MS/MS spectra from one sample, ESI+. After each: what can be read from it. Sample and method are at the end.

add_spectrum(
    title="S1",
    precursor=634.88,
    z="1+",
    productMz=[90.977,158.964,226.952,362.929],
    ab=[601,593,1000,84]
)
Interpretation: Likely inorganic or metal-containing ion. (p = 0.80). RT 6.8 min.

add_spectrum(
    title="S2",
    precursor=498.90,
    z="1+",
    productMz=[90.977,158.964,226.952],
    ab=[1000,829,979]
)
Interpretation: Reads as salt cluster ion (C7H3O10F6Na6+). (p = 0.96). RT 6.8 min.

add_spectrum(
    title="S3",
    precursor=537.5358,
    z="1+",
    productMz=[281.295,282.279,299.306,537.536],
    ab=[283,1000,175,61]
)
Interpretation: No formula scored well. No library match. RT 6.8 min.

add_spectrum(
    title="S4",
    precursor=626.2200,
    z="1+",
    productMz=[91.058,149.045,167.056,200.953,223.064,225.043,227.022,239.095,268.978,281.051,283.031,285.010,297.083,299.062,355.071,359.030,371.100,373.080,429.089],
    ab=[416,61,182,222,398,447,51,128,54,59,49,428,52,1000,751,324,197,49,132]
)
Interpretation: Likely siloxane background ion. (p = 0.95). RT 6.5 min.

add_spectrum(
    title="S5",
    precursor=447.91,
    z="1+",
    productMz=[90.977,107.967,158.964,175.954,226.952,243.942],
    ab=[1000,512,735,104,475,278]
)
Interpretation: Likely inorganic or metal-containing ion. (p = 0.80). RT 6.6 min.

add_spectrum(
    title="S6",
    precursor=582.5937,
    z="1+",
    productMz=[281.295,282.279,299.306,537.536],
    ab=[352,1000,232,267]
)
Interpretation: No formula scored well. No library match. RT 6.8 min.

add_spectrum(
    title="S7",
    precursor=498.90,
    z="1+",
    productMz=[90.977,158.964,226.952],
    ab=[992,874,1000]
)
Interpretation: Reads as salt cluster ion (C7H3O10F6Na6+). (p = 0.96). RT 6.8 min.

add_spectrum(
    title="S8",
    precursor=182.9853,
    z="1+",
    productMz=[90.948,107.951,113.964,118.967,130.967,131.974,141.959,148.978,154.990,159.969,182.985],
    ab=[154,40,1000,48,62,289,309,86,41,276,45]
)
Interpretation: Likely inorganic or metal-containing ion. (p = 0.80). RT 5.8 min.

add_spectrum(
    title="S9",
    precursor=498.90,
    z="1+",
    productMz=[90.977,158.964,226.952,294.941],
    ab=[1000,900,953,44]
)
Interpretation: Reads as salt cluster ion (C7H3O10F6Na6+). (p = 0.96). RT 6.5 min.

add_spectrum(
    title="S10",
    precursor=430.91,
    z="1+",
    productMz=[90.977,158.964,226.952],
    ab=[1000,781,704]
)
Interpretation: Likely inorganic or metal-containing ion. (p = 0.80). RT 6.4 min.

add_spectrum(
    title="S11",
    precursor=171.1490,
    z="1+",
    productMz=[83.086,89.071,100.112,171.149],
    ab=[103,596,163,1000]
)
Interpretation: No formula scored well. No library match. RT 6.6 min.

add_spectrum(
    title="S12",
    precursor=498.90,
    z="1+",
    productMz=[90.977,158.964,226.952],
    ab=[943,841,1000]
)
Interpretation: Reads as salt cluster ion (C7H3O10F6Na6+). (p = 0.96). RT 6.4 min.

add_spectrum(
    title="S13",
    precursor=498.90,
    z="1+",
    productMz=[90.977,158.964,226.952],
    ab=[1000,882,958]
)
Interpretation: Reads as salt cluster ion (C7H3O10F6Na6+). (p = 0.96). RT 6.7 min.

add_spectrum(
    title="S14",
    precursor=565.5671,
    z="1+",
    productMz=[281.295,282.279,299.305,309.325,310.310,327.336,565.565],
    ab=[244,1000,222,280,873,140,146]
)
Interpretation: No formula scored well. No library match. RT 6.0 min.

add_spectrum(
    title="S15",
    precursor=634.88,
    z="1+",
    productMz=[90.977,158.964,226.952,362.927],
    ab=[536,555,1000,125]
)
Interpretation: Likely inorganic or metal-containing ion. (p = 0.80). RT 6.9 min.

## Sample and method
Mass spectrometer: Q Exactive
Study design: Non-targeted metabolomics of extracts from cultures of grapevine trunk disease fungi, aimed at detecting siderophores. Runs include culture extracts, blanks and pooled QC samples.
Run type: blank
Data set: Fungal Siderophores
